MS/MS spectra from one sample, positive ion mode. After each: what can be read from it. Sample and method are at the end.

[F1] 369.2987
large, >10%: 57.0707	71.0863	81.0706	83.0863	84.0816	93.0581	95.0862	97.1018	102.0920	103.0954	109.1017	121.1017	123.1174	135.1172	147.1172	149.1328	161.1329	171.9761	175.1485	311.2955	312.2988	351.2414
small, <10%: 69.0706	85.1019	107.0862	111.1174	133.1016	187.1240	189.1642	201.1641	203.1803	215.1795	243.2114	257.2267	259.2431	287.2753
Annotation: Fragments with one fitting formula: 161.1329 C12H17+, 149.1328 C11H17+, 147.1172 C11H15+, 135.1172 C10H15+, 133.1016 C10H13+, 123.1174 C9H15+, 121.1017 C9H13+, 111.1174 C8H15+, 109.1017 C8H13+, 107.0862 C8H11+, 102.0920 C5H12NO+, 97.1018 C7H13+, 95.0862 C7H11+, 85.1019 C6H13+, 84.0816 C5H10N+, 83.0863 C6H11+, 81.0706 C6H9+, 71.0863 C5H11+, 69.0706 C5H9+, 57.0707 C4H9+. RT = 838 s

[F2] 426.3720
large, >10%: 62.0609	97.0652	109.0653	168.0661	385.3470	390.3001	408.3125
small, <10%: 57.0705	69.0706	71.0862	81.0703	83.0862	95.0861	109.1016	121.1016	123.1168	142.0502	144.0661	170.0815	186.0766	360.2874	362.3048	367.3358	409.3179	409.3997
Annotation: Fragments with one fitting formula: 168.0661 C8H10NO3+, 144.0661 C6H10NO3+, 142.0502 C6H8NO3+, 109.1016 C8H13+, 109.0653 C7H9O+, 97.0652 C6H9O+, 81.0703 C6H9+, 71.0862 C5H11+, 62.0609 C2H8NO+. RT = 838 s

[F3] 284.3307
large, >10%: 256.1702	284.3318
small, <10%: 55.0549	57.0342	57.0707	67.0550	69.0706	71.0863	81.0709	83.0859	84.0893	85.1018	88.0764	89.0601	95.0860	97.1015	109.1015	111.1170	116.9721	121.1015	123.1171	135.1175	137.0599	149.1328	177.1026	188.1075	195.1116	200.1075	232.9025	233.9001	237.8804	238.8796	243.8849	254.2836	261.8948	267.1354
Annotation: Tentative composition C19H42N+. This spectrum alone may not be enough to confirm it. RT = 838 s

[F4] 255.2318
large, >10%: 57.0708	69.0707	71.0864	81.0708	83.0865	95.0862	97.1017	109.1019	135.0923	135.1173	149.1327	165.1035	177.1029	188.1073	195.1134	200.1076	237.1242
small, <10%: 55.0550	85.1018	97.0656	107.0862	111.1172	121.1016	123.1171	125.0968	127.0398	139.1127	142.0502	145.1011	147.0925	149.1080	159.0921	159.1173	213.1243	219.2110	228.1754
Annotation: Tentative composition C16H31O2+. This spectrum alone may not be enough to confirm it. Much of the strong signal is not assigned to this ion. RT = 838 s

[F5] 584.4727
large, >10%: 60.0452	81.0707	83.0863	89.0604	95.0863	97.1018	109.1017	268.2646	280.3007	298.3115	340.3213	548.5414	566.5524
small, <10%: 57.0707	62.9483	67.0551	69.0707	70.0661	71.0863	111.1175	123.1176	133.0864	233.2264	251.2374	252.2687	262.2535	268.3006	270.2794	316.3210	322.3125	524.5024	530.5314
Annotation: Fragments with one fitting formula: 133.0864 C6H13O3+, 123.1176 C9H15+, 111.1175 C8H15+, 109.1017 C8H13+, 97.1018 C7H13+, 95.0863 C7H11+, 89.0604 C4H9O2+, 83.0863 C6H11+, 81.0707 C6H9+, 69.0707 C5H9+, 67.0551 C5H7+, 60.0452 C2H6NO+, 57.0707 C4H9+. RT = 838 s

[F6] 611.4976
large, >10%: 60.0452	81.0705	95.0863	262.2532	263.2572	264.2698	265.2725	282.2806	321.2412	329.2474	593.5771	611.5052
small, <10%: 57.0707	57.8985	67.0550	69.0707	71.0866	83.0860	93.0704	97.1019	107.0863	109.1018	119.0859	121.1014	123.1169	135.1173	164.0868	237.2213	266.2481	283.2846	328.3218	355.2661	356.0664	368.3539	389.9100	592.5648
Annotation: Fragments with one fitting formula: 135.1173 C10H15+, 123.1169 C9H15+, 121.1014 C9H13+, 119.0859 C9H11+, 109.1018 C8H13+, 107.0863 C8H11+, 97.1019 C7H13+, 95.0863 C7H11+, 93.0704 C7H9+, 83.0860 C6H11+, 81.0705 C6H9+, 69.0707 C5H9+, 67.0550 C5H7+, 60.0452 C2H6NO+, 57.0707 C4H9+. RT = 839 s

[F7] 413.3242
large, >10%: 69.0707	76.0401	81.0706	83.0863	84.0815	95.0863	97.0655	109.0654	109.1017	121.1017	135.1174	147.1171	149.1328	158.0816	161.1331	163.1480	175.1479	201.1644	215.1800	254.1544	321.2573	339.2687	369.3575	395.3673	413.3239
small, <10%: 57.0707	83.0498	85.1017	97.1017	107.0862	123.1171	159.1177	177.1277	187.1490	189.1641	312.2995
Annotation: Fragments with one fitting formula: 161.1331 C12H17+, 159.1177 C12H15+, 158.0816 C7H12NO3+, 149.1328 C11H17+, 147.1171 C11H15+, 135.1174 C10H15+, 123.1171 C9H15+, 121.1017 C9H13+, 109.1017 C8H13+, 109.0654 C7H9O+, 107.0862 C8H11+, 97.1017 C7H13+, 97.0655 C6H9O+, 95.0863 C7H11+, 85.1017 C6H13+, 84.0815 C5H10N+, 83.0863 C6H11+, 83.0498 C5H7O+, 81.0706 C6H9+, 76.0401 C2H6NO2+, 69.0707 C5H9+, 57.0707 C4H9+. Commonly read as 84.0815 (lysine or pipecolate immonium), though other structures fit. RT = 839 s

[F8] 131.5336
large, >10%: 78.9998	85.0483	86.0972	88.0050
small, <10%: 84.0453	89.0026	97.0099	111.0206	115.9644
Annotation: Not annotated. RT = 839 s

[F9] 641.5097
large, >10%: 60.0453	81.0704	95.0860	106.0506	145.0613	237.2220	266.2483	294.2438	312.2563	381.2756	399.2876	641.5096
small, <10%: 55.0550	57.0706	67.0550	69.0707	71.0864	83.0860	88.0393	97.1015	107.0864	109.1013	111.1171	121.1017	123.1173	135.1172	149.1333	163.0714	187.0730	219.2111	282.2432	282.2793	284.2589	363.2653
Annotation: C36H69N2O7+; most likely C36H68N2O7 as [M+H]+. No structure assigned. Class: Carboxylic acids and derivatives. Estimated probability 1.00. RT = 839 s.
Possible structures for C36H68N2O7 [M+H]+ (probability): CC(C)CCCCCCCCCCCC(=O)OC(CCCCCCCCCCC(C)C)CC(=O)NCC(=O)NC(CO)C(=O)O, p=0.10; Topostin D (D640), CCCCCCCCCCCCCC(CC(=O)NCC(=O)NC(CO)C(=O)O)OC(=O)CCCCCCCCCCCC(C)C, p=0.08; other, p=0.82
Annotated peaks: 57.0706: C4H9+; 60.0453: C2H6NO+; 69.0707: C5H9+; 71.0864: C5H11+; 81.0704: C6H9+; 83.0860: C6H11+; 88.0393: C3H6NO2+; 95.0860: C7H11+; 97.1015: C7H13+; 106.0506: C3H8NO3+; 109.1013: C8H13+; 111.1171: C8H15+; 121.1017: C9H13+; 135.1172: C10H15+; 145.0613: C5H9N2O3+; 149.1333: C11H17+; 163.0714: C5H11N2O4+; 219.2111: C16H27+; 237.2220: C16H29O+; 266.2483: C17H32NO+; 294.2438: C18H32NO2+; 312.2563: C21H32N2+•; 381.2756: C21H37N2O4+; 399.2876: C21H39N2O5+; 641.5096: precursor

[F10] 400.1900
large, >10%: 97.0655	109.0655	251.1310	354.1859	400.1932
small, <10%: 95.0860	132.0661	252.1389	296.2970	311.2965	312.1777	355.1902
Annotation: Formula candidates: C26H26NO3+ 0.56; C18H30N3O5S+ 0.44. Top candidate: [M+H]+ of C26H25NO3. Under C26H26NO3+: assigned ions: 354.1859 C25H24NO+, 252.1389 C17H18NO+, 109.0655 C7H9O+, 97.0655 C6H9O+. Mass differences fit CH2O2 to 354.1859. RT = 839 s

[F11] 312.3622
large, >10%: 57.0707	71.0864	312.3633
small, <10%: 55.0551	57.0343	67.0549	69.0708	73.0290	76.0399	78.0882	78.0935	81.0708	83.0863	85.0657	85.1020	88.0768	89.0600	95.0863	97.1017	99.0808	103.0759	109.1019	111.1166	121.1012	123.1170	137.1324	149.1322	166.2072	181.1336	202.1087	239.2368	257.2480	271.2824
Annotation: Tentative composition C21H46N+. Estimated probability 0.76. RT = 839 s.
Annotated peaks: 55.0551: C4H7+; 57.0707: C4H9+; 69.0708: C5H9+; 71.0864: C5H11+; 83.0863: C6H11+; 85.1020: C6H13+; 97.1017: C7H13+; 111.1166: C8H15+; 312.3633: precursor

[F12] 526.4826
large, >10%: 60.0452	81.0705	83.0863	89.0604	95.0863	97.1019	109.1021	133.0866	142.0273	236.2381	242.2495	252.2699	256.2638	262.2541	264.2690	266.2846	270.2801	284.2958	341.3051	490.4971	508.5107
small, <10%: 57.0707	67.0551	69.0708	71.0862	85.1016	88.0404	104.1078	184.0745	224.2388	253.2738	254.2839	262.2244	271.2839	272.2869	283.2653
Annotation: Tentative composition C32H64NO4+. Estimated probability 0.56. RT = 840 s.
Annotated peaks: 57.0707: C4H9+; 60.0452: C2H6NO+; 67.0551: C5H7+; 69.0708: C5H9+; 71.0862: C5H11+; 81.0705: C6H9+; 83.0863: C6H11+; 85.1016: C6H13+; 88.0404: C3H6NO2+; 95.0863: C7H11+; 97.1019: C7H13+; 104.1078: C5H14NO+; 109.1021: C8H13+; 224.2388: C15H30N+; 236.2381: C16H30N+; 242.2495: C15H32NO+; 252.2699: C17H34N+; 256.2638: C16H34NO+; 262.2541: C18H32N+; 264.2690: C18H34N+; 266.2846: C18H36N+; 270.2801: C17H36NO+; 283.2653: C18H35O2+; 284.2958: C18H38NO+

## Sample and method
Source given for the study: cereal vinegar sediment (food)
MS platform: Q Exactive HF-X
Sample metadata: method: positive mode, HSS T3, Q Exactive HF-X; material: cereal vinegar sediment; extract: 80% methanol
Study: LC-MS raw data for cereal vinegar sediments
Tags: cereal vinegar sediment, LC-MS
